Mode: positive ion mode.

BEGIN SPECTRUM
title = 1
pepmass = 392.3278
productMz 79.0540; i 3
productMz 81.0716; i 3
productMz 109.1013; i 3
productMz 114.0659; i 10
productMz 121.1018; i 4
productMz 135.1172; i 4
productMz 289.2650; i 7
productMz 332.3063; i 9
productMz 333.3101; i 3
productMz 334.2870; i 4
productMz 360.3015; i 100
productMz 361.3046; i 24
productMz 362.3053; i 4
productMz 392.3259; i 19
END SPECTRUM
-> Precursor loses CH4O to 360.3015. Small ions: 114.0659 C4H8N3O+. Tentative formulas, best first: C23H42N3O2+ (score 0.18, explains 61%). tR 7.7 min.

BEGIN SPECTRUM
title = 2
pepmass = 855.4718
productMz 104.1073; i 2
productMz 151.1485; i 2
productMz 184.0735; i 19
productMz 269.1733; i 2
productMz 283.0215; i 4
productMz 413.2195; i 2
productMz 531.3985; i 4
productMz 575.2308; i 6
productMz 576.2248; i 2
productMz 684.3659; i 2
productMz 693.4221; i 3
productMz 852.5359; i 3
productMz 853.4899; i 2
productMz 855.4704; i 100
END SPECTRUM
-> Small ions: 151.1485 C11H19+, 104.1073 C5H14NO+. tR 7.8 min.

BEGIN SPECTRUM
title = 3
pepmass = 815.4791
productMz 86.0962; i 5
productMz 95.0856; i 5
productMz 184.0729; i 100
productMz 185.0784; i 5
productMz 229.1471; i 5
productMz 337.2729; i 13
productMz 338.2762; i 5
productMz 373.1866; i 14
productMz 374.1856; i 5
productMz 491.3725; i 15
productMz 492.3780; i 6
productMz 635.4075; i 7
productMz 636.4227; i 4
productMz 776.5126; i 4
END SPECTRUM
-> Precursor loses C12H20O10 to 491.3725. Small ions: 95.0856 C7H11+. tR 7.8 min.

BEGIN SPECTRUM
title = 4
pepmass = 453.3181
productMz 85.0287; i 19; assignment C4H5O2+
productMz 97.1021; i 5; assignment C7H13+
productMz 453.3170; i 100; assignment precursor
END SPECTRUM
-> [M+Na]+ of C24H46O6; a weak lead is [2-(2,3-dihydroxypropoxy)-3-hydroxypropyl] octadec-9-enoate, CCCCCCCCC=CCCCCCCCC(=O)OCC(CO)OCC(O)CO or something close to it. This ion alone may not settle the call. tR 8.3 min.

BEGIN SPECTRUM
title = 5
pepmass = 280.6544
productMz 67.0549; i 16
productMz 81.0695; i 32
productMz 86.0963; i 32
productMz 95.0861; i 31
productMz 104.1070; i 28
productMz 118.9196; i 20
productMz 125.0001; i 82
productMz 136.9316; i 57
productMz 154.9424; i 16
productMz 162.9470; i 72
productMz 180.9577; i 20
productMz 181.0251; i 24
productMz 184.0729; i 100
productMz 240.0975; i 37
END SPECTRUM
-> Reads as inorganic or metal-containing ion. A better scan would help confirm this. tR 7.2 min.

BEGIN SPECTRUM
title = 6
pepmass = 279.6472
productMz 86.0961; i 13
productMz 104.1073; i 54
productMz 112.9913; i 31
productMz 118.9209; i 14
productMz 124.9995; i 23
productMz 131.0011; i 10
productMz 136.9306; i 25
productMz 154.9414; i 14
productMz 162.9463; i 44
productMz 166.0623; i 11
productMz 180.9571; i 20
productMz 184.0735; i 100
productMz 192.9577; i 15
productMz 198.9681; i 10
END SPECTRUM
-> Unknown. tR 6.9 min.

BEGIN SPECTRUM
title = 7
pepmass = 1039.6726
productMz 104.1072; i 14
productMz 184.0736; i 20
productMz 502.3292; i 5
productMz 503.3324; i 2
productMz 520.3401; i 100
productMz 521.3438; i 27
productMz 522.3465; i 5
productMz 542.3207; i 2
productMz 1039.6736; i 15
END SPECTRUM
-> Tentative composition C52H101N2O14P2+. Some main peaks are unassigned, so the spectrum may be mixed. tR 7.0 min.

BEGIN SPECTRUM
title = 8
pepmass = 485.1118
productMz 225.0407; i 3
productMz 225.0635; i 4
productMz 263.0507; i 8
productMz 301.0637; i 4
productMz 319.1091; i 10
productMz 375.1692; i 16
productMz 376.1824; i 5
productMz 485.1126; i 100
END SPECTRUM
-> Tentative composition C23H21F3N2NaO3S+. This ion alone may not settle the call. tR 8.4 min.

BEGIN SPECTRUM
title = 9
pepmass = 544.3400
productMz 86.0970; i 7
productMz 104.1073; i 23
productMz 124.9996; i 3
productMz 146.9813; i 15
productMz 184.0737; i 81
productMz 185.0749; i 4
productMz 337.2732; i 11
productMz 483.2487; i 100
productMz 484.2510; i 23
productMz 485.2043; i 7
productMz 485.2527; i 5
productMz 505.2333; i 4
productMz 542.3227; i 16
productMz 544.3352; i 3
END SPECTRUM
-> Ion formula C28H51NO7P+; adduct and structure open. tR 6.9 min.

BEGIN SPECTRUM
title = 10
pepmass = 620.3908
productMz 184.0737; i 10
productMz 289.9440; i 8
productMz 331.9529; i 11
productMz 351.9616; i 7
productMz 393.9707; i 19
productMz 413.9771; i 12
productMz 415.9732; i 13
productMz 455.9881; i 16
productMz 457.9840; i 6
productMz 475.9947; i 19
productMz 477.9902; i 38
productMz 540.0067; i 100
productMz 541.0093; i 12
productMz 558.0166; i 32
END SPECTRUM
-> Tentative composition C31H59NO9P+. A better scan would help confirm this. Some main peaks are unassigned, so the spectrum may be mixed. tR 8.1 min.

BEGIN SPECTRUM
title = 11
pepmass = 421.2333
productMz 146.9818; i 61; assignment C2H5NaO4P+
productMz 164.9924; i 5; assignment C2H7NaO5P+
productMz 203.0449; i 7; assignment C6H13NaO4P+
productMz 221.0539; i 32
productMz 222.0551; i 5
productMz 241.1760; i 4
productMz 285.1130; i 6
productMz 321.1435; i 74; assignment C12H27NaO6P+
productMz 322.1473; i 9
productMz 419.1822; i 100
productMz 421.2313; i 95; assignment precursor
END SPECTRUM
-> Ion formula C18H39NaO7P+; adduct and structure open. A better scan would help confirm this. tR 7.5 min.

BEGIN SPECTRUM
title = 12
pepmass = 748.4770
productMz 137.0599; i 17; assignment C8H9O2+
productMz 184.0738; i 20; assignment C5H15NO4P+
productMz 249.1857; i 18; assignment C16H25O2+
productMz 277.1797; i 100; assignment C17H25O3+
productMz 278.1840; i 18
productMz 313.2748; i 20; assignment C19H37O3+
productMz 351.2148; i 15
productMz 575.5028; i 11; assignment C37H67O4+
productMz 589.4465; i 90; assignment C36H61O6+
productMz 590.4496; i 37
productMz 605.5505; i 59
productMz 606.5554; i 28
productMz 607.4552; i 25; assignment C36H63O7+
productMz 608.4613; i 13
END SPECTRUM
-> Tentative composition C38H71NO11P+. tR 8.4 min.

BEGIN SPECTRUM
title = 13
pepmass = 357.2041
productMz 81.0703; i 36; assignment C6H9+
productMz 93.0701; i 40; assignment C7H9+
productMz 95.0867; i 54
productMz 105.0698; i 47; assignment C8H9+
productMz 107.0861; i 66; assignment C8H11+
productMz 119.0855; i 90; assignment C9H11+
productMz 133.1012; i 95; assignment C10H13+
productMz 157.0993; i 32
productMz 161.0958; i 42; assignment C11H13O+
productMz 175.1102; i 36; assignment C10H16NaO+
productMz 175.1511; i 47
productMz 189.1649; i 36; assignment C14H21+
productMz 217.1588; i 33; assignment C15H21O+
productMz 257.1496; i 100
END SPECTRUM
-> Ion C20H30NaO4+, likely [M+Na]+ of C20H30O4; structure open. tR 7.2 min.
Structure candidates for C20H30O4 [M+Na]+, most likely first: Crispanone, CC=C(C)C(=O)OC1C=C(C)CCC2(O)C(C(C)C)CC(=O)C12C: 0.17; Lapidine, CC=C(C)C(=O)OC1CC(C)=CC(=O)C2(C)CCC(O)(C(C)C)C12: 0.09; not listed: 0.74

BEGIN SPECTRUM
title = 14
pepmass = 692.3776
productMz 95.0847; i 3
productMz 121.1005; i 2
productMz 188.0914; i 7; assignment C8H14NO4+
productMz 220.0379; i 11; assignment C7H11NO5P+
productMz 268.0587; i 6; assignment C8H15NO7P+
productMz 286.0693; i 4
productMz 304.0786; i 4
productMz 389.3054; i 100; assignment C25H41O3+
productMz 390.3093; i 29
productMz 391.3126; i 4
productMz 608.3329; i 2
END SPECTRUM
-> Ion C33H59NO12P+, likely [M+H]+ of C33H58NO12P; structure open. tR 7.1 min.
Structure candidates for C33H58NO12P [M+H]+, most likely first: CCCCCC=CCC=CCC=CCC=CCCCCCC(=O)OC(CO)COP(=O)(O)OCCNCC1(O)OCC(O)C(O)C1O (in silico): 0.11; CCCCCC=CCC=CCC=CCC=CCCCCCC(=O)OCC(O)COP(=O)(O)OCCNCC1(O)OCC(O)C(O)C1O (in silico): 0.03; not listed: 0.86

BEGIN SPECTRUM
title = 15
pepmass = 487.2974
productMz 228.2282; i 4
productMz 263.0474; i 22; assignment C13H12O4P+
productMz 319.1092; i 61; assignment C17H20O4P+
productMz 320.1138; i 6
productMz 375.1723; i 100; assignment C21H28O4P+
productMz 376.1763; i 26
productMz 431.2352; i 7; assignment C25H36O4P+ (C4H8 lost)
productMz 432.2414; i 6
END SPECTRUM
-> [M+H]+ of C29H43O4P; best candidate, uncertain: CC(C)(C)c1cc2c(c(C(C)(C)C)c1)OP(=O)(O)Oc1c(cc(C(C)(C)C)cc1C(C)(C)C)C2. tR 8.3 min.
Structure candidates for C29H43O4P [M+H]+, most likely first: CC(C)(C)c1cc2c(c(C(C)(C)C)c1)OP(=O)(O)Oc1c(cc(C(C)(C)C)cc1C(C)(C)C)C2: 0.53; CC(C)(C)c1ccc2c(C(C)(C)C)c1Cc1c(C(C)(C)C)ccc(c1C(C)(C)C)OP(=O)(O)O2: 0.04; COP1(=O)Oc2c(cc(C(C)(C)C)cc2C(C)(C)C)-c2cc(C(C)(C)C)cc(C(C)(C)C)c2O1: 0.04; CC(C)(C)c1cc2c(c(C(C)(C)C)c1)Cc1c(cc(C(C)(C)C)cc1C(C)(C)C)OP(=O)(O)O2: 0.04; not listed: 0.35

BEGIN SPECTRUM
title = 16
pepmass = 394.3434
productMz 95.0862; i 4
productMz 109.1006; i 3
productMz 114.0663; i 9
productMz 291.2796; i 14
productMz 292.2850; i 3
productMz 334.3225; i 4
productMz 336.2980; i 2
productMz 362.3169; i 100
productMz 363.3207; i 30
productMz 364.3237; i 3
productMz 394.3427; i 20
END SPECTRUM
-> Precursor loses CH4O to 362.3169. Small ions: 114.0663 C4H8N3O+. Tentative formulas, best first: C23H44N3O2+ (score 0.45, explains 49%). tR 8.2 min.

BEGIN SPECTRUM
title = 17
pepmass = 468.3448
productMz 155.0077; i 4
productMz 294.3157; i 100; assignment C20H40N+
productMz 295.3175; i 24
productMz 296.3240; i 7
productMz 312.3260; i 21; assignment C20H42NO+
productMz 313.3336; i 7
productMz 392.2875; i 7
productMz 448.3217; i 4
productMz 466.3297; i 5
END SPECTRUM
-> Likely the lipid LPE O-18:0 (C23H50NO6P, [M+H]+). tR 7.9 min.

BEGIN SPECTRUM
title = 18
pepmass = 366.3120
productMz 95.0851; i 3
productMz 114.0663; i 9; assignment C4H8N3O+
productMz 224.2370; i 3
productMz 263.2493; i 18; assignment C17H31N2+
productMz 264.2505; i 3
productMz 306.2914; i 4
productMz 308.2690; i 3
productMz 334.2857; i 100; assignment C20H36N3O+ (CH4O lost)
productMz 335.2889; i 24
productMz 336.2902; i 3
productMz 366.3112; i 14; assignment precursor
END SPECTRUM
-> Ion C21H40N3O2+, likely [M+H]+ of C21H39N3O2; structure open. tR 7.5 min.

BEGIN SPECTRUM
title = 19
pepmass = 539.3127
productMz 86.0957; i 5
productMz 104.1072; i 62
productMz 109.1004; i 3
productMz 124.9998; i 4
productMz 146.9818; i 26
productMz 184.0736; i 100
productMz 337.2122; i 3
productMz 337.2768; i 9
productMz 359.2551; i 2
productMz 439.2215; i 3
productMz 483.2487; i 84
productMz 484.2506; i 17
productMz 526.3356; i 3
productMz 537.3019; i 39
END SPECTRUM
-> Precursor loses C4H8 to 483.2487. Small ions: 104.1072 C5H14NO+. Commonly read as 104.1072 (choline), though other structures fit. tR 7.0 min.

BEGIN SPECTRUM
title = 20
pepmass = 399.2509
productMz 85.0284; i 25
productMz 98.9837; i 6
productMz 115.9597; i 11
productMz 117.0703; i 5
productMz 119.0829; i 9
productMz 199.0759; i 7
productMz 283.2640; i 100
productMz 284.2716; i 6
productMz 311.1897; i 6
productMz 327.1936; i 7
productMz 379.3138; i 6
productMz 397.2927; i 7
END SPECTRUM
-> Tentative composition C18H40O7P+. Some main peaks are unassigned, so the spectrum may be mixed. tR 7.5 min.

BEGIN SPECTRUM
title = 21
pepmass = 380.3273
productMz 114.0663; i 51; assignment C4H8N3O+
productMz 124.0876; i 5; assignment C6H10N3+
productMz 129.0461; i 5
productMz 152.0808; i 5
productMz 291.2769; i 9
productMz 292.2823; i 4
productMz 334.3184; i 3
productMz 336.3095; i 5
productMz 337.3033; i 3
productMz 362.3173; i 100; assignment C22H40N3O+ (H2O lost)
productMz 363.3196; i 25
productMz 380.3276; i 80; assignment precursor
END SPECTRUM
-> Ion formula C22H42N3O2+; adduct and structure open. A better scan would help confirm this. tR 7.7 min.

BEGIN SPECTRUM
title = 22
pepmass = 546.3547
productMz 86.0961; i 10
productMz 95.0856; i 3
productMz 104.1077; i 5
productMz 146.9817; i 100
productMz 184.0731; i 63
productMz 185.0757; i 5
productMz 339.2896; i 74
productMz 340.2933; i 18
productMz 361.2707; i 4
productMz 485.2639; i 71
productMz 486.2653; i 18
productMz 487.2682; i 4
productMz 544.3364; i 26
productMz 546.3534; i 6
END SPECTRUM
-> Ion formula C28H53NO7P+; adduct and structure open. tR 7.2 min.

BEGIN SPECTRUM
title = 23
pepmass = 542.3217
productMz 86.0962; i 8; assignment C5H12N+
productMz 95.0853; i 3
productMz 123.1185; i 3
productMz 124.9988; i 3
productMz 146.9816; i 100; assignment C2H5NaO4P+
productMz 184.0731; i 73
productMz 185.0768; i 5
productMz 337.2736; i 74; assignment C21H37O3+
productMz 338.2784; i 18
productMz 359.2548; i 8; assignment C21H36NaO3+
productMz 483.2484; i 63; assignment C23H41NaO7P+ (C3H9N lost)
productMz 484.2510; i 18
productMz 485.2568; i 4
productMz 542.3214; i 26; assignment precursor
END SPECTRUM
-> Ion C26H50NNaO7P+, likely [M+Na]+ of C26H50NO7P; structure open. Likely class: Glycerophospholipids. tR 6.9 min.

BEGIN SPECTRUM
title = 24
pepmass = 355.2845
productMz 67.0545; i 24; assignment C5H7+
productMz 81.0697; i 68; assignment C6H9+
productMz 91.0547; i 20; assignment C7H7+
productMz 95.0854; i 100; assignment C7H11+
productMz 107.0850; i 20; assignment C8H11+
productMz 109.1019; i 57; assignment C8H13+
productMz 123.1172; i 34; assignment C9H15+
productMz 135.1158; i 23
productMz 147.1167; i 24; assignment C11H15+
productMz 161.1336; i 27
productMz 175.1477; i 32; assignment C13H19+
productMz 245.2262; i 48; assignment C18H29+
productMz 263.2374; i 44; assignment C18H31O+ (C3H8O3 lost)
productMz 310.3089; i 28
END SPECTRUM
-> Ion C21H39O4+, likely [M+H]+ of C21H38O4; structure open. tR 7.3 min.

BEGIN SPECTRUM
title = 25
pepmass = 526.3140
productMz 88.0404; i 6; assignment C3H6NO2+
productMz 98.9846; i 8; assignment H4O4P+
productMz 106.0495; i 4
productMz 155.0108; i 19; assignment C3H8O5P+
productMz 167.9789; i 5
productMz 173.0209; i 9; assignment C3H10O6P+
productMz 184.0736; i 37; assignment C5H15NO4P+
productMz 267.2686; i 5; assignment C18H35O+
productMz 341.3057; i 100; assignment C21H41O3+
productMz 342.3090; i 28
productMz 354.3017; i 13; assignment C21H40NO3+
productMz 355.3052; i 5
productMz 421.2697; i 6
productMz 465.2359; i 25
END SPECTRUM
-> A weak lead: LPS 18:0, C24H48NO9P, [M+H]+. tR 7.7 min.

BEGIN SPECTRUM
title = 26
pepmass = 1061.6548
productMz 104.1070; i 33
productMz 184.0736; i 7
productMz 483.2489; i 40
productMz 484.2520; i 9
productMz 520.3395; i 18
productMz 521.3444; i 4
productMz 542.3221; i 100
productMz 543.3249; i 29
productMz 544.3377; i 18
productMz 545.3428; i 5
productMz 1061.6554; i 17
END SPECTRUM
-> Tentative composition C52H100N2NaO14P2+. Some main peaks are unassigned, so the spectrum may be mixed. tR 7.0 min.

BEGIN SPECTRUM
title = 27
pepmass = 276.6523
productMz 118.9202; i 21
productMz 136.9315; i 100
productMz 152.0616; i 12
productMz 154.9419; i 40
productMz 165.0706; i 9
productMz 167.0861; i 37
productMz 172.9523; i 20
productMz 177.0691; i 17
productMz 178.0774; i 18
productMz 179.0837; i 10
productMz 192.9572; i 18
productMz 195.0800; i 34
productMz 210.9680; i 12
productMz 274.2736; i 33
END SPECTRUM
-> Reads as inorganic or metal-containing ion. A better scan would help confirm this. tR 7.2 min.

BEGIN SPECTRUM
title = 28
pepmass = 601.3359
productMz 95.0855; i 3
productMz 98.9839; i 3
productMz 109.1026; i 3
productMz 155.0100; i 12; assignment C3H8O5P+
productMz 173.0246; i 3
productMz 184.0730; i 27; assignment C9H12O4+•
productMz 261.0375; i 3
productMz 317.0655; i 2
productMz 341.3055; i 100; assignment C21H41O3+
productMz 342.3082; i 20
productMz 343.3126; i 3
productMz 429.3274; i 2
END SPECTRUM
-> Likely the lipid LPI 18:0 (C27H53O12P, [M+H]+). tR 7.6 min.

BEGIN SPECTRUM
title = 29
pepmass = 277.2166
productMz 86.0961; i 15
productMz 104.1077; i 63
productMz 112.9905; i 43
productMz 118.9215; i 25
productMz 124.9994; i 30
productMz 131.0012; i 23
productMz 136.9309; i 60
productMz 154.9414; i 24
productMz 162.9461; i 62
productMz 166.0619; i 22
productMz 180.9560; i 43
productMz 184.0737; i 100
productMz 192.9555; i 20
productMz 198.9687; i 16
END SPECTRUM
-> Small ions: 86.0961 C5H12N+. tR 6.9 min.

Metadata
Source given for the study: food metagenome
Mass spectrometer: maXis
Preparation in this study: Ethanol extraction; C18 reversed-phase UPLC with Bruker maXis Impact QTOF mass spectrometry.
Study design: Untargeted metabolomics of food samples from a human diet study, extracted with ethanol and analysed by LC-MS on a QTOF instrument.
Run details: material: food; method: C18 RP-UPLC, Bruker maXis Impact QTOF; extract: ethanol
Dataset: ONR - Human Diet - QTOF
MassIVE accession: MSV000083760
